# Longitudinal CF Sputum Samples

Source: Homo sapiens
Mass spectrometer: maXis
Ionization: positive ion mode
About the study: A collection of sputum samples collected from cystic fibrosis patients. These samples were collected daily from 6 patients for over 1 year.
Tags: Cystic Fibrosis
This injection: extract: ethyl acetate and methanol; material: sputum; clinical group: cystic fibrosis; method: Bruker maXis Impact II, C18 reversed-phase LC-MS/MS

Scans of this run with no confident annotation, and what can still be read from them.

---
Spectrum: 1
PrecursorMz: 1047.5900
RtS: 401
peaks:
  339.288: 100  # C21H39O3+
  340.291: 18
  341.295: 5
  454.298: 5
  524.296: 27
  525.306: 7
Call: Ion formula probably C48H93N2O18P2+.

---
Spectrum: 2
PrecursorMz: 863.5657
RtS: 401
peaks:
  99.082: 8
  109.101: 9  # C8H13+
  158.140: 9
  171.110: 9
  184.067: 10
  231.168: 9
  256.153: 8
  263.242: 18
  264.273: 10
  265.275: 9
  339.188: 10
  339.290: 41  # C21H39O3+
  339.326: 9  # C22H43O2+
  378.656: 10
  412.173: 8
  428.199: 9
  454.306: 12
  498.225: 11
  518.357: 9
  603.535: 100  # C39H71O4+
  603.596: 10
  604.536: 51
  605.548: 44  # C39H73O4+
  714.420: 10
  739.657: 13
  814.479: 11
  846.554: 8
  860.510: 9
Call: Ion formula probably C45H84O13P+.

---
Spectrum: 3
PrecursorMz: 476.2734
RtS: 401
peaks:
  109.105: 4
  119.086: 4  # C9H11+
  127.041: 5
  141.086: 5
  157.053: 5
  176.998: 7
  195.006: 17
  197.987: 5
  225.939: 5
  241.025: 5
  256.971: 4
  258.992: 5
  313.274: 31  # C19H37O3+
  314.278: 9
  339.290: 11
  353.273: 4
  380.323: 5
  415.220: 18  # C19H37NaO6P+ (C2H7NO lost)
  433.230: 100  # C19H39NaO7P+ (C2H5N lost)
  434.240: 27
  449.184: 5
  476.270: 7  # C21H44NNaO7P+ precursor
Call: Probably LPE 16:0, C21H44NO7P, as [M+Na]+.

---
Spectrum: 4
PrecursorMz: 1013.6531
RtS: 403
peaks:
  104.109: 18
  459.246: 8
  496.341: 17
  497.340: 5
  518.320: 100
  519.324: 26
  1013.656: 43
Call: Ion formula probably C48H100N2NaO14P2+.

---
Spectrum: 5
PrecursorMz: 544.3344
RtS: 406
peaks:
  86.098: 7
  104.112: 8
  107.085: 5  # C8H11+
  109.104: 5
  146.983: 89
  149.137: 7
  164.996: 10
  184.075: 34
  185.075: 4
  203.046: 5
  207.999: 8
  240.095: 5
  247.243: 4  # C18H31+
  265.247: 6
  266.261: 5
  339.287: 100
  340.292: 20
  361.272: 6
  485.261: 82  # C23H43NaO7P+ (C3H9N lost)
  486.267: 11
  493.218: 4
  544.336: 14  # C26H52NNaO7P+ precursor
Call: Likely formula C26H52NO7P ([M+Na]+, ion C26H52NNaO7P+). Class: Glycerophospholipids.

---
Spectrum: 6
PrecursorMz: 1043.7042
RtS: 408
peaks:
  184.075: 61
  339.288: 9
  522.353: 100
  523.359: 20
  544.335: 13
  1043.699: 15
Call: The ion is C52H105N2O14P2+. Much of the strong signal is not assigned to this ion.

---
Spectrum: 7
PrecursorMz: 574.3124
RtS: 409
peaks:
  93.072: 5
  98.986: 5
  104.106: 6  # C5H14NO+
  105.071: 5
  119.089: 13
  121.106: 5
  131.088: 11
  147.141: 10
  149.104: 7
  161.130: 5
  183.121: 7
  185.081: 8  # C9H13O4+
  185.133: 14  # C14H17+
  192.952: 5  # C4H2O7P+
  237.108: 6
  284.294: 10  # C18H38NO+
  297.900: 6
  302.307: 8  # C18H40NO2+
  389.301: 100  # C25H41O3+
  390.302: 17
  391.309: 11
  402.298: 11  # C25H40NO3+
  413.763: 5
  475.215: 6
  484.258: 5
  485.274: 6
  499.224: 5
  502.240: 5
Call: Probably LPS 22:4, C28H48NO9P, as [M+H]+.

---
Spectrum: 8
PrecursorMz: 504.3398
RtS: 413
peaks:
  86.100: 4
  87.102: 5
  104.108: 15
  133.107: 4
  146.983: 6  # C4H4O4P+
  184.074: 4
  365.306: 4  # C23H41O3+
  443.259: 6
  444.250: 5
  445.265: 100  # C21H43NaO6P+ (C3H9N lost)
  446.270: 24
  459.249: 9
  504.340: 11  # C24H52NNaO6P+ precursor
Call: A weak lead: LPC O-16:0, C24H52NO6P, [M+Na]+.

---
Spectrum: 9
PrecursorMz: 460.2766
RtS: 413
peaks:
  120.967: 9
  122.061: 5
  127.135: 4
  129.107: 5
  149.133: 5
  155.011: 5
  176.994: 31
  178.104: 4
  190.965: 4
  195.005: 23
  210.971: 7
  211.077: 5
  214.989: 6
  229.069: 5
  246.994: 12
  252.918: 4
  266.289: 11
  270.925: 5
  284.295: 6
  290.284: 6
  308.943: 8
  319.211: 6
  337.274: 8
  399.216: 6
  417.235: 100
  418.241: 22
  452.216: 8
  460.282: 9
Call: A weak lead: LPE O-16:1, C21H44NO6P, [M+Na]+.

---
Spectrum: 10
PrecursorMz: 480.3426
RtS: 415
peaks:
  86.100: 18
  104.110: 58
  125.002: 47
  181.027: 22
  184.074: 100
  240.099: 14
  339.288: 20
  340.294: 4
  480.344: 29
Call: The ion is C24H51NO6P+.

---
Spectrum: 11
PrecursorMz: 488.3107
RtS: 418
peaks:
  108.087: 7
  120.971: 24
  133.102: 8  # C10H13+
  155.065: 7
  163.147: 7
  172.089: 8
  189.165: 6  # C14H21+
  215.102: 7
  253.075: 7
  269.075: 9
  281.934: 6
  316.305: 11
  317.301: 5
  359.262: 6
  365.300: 28  # C21H42NaO3+
  366.141: 6
  415.748: 8
  429.266: 5
  445.270: 100  # C21H43NaO6P+ (C2H5N lost)
  446.272: 15
  447.360: 5
  477.313: 5
  479.246: 9
  488.305: 8  # C23H48NNaO6P+ precursor
Call: Likely formula C23H48NO6P ([M+Na]+, ion C23H48NNaO6P+).

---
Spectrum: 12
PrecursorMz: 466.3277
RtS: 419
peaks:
  84.081: 6  # C5H10N+
  91.057: 8
  97.102: 9  # C7H13+
  98.989: 26
  109.104: 10
  124.019: 9
  149.099: 5
  149.131: 4  # C11H17+
  155.008: 5
  173.022: 19  # C3H10O6P+
  184.072: 4
  204.051: 4
  234.132: 4
  242.950: 5
  243.179: 4
  292.298: 100  # C20H38N+
  293.301: 43
  294.304: 6
  296.299: 5
  299.054: 5
  310.310: 26  # C20H40NO+
  311.317: 11
  327.289: 19  # C20H39O3+
  391.287: 8
  393.382: 4
  423.277: 4
  441.227: 4
  464.309: 7
Call: A weak lead: LPE O-18:1, C23H48NO6P, [M+H]+.

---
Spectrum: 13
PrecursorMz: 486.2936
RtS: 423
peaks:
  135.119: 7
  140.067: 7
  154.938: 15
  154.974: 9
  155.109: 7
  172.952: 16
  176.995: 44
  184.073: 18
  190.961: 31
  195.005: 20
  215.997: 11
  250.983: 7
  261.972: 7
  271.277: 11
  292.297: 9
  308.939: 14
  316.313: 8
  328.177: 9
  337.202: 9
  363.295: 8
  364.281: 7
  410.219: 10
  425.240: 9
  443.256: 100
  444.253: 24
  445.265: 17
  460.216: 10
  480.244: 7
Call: The ion is C23H46NNaO6P+. This scan alone may not settle the call.

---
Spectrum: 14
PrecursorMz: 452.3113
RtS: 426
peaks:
  155.011: 4  # C3H8O5P+
  280.298: 100  # C19H38N+
  281.303: 17
  298.309: 20  # C19H40NO+
  452.312: 5  # C22H47NO6P+ precursor
Call: A weak lead: LPE O-17:1, C22H46NO6P, [M+H]+.

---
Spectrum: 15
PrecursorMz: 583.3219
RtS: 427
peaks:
  97.111: 4
  98.988: 14
  104.108: 5
  123.127: 5
  155.011: 100
  155.176: 6
  173.018: 6
  184.081: 5
  244.162: 5
  260.981: 4
  267.266: 12  # C18H35O+
  269.286: 4
  271.241: 4  # C20H31+
  285.271: 4
  298.311: 10
  317.069: 17
  341.303: 29  # C21H41O3+
  342.301: 5
  343.303: 6
  368.257: 4
  421.274: 5  # C21H42O6P+
  429.313: 11  # C24H46O4P+
Call: Ion formula probably C27H52O11P+. This scan alone may not settle the call.

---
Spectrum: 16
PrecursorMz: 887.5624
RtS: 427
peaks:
  109.103: 5
  123.119: 4
  147.136: 4  # C8H19O2+
  171.112: 5
  184.073: 10
  200.107: 6
  203.189: 4
  250.135: 5
  283.022: 24
  285.288: 5
  300.286: 4
  341.305: 37  # C21H41O3+
  342.307: 8
  343.314: 5
  363.285: 7
  532.247: 4
  572.282: 6
  587.299: 5  # C29H48O10P+
  605.550: 6  # C39H73O4+
  625.521: 10  # C41H69O4+
  626.511: 5
  627.529: 100
  628.534: 61
  629.543: 65
  630.539: 15
  631.539: 5
  706.340: 5
  723.532: 6  # C42H76O7P+
Call: A weak lead: PI 38:4, C47H83O13P, [M+H]+.

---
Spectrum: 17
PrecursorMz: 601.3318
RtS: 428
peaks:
  98.987: 4
  155.012: 13
  261.036: 4  # C6H14O9P+
  341.303: 100  # C21H41O3+
  342.306: 24
Call: A weak lead: LPI 18:0, C27H53O12P, [M+H]+.

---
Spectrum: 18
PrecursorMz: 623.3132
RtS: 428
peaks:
  109.107: 5
  130.086: 7
  176.994: 18
  195.003: 7  # C3H9NaO6P+
  203.049: 22
  236.004: 5
  237.112: 8  # C13H17O4+
  265.007: 34  # C6H11NaO8P+
  267.943: 8
  283.017: 87
  284.017: 14
  285.020: 7
  307.113: 9
  341.303: 78  # C21H41O3+
  342.309: 32
  343.309: 15
  357.050: 13
  388.121: 6
  443.249: 89
  444.262: 16
  445.251: 6
  461.267: 26  # C23H42O7P+
  462.319: 6
  480.678: 6
  539.203: 5
  605.303: 12  # C27H51NaO11P+ (H2O lost)
  606.315: 7
  623.314: 100  # C27H53NaO12P+ precursor
Call: The ion is C27H53NaO12P+. Class: Glycerophospholipids.

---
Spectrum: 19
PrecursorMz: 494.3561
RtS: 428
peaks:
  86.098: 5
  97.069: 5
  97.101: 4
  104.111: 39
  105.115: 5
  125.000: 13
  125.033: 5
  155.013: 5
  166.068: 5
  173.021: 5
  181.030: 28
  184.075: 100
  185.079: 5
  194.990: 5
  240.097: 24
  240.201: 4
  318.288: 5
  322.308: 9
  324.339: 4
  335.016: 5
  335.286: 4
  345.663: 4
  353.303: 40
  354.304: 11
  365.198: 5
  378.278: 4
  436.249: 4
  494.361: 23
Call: Ion formula probably C25H53NO6P+.
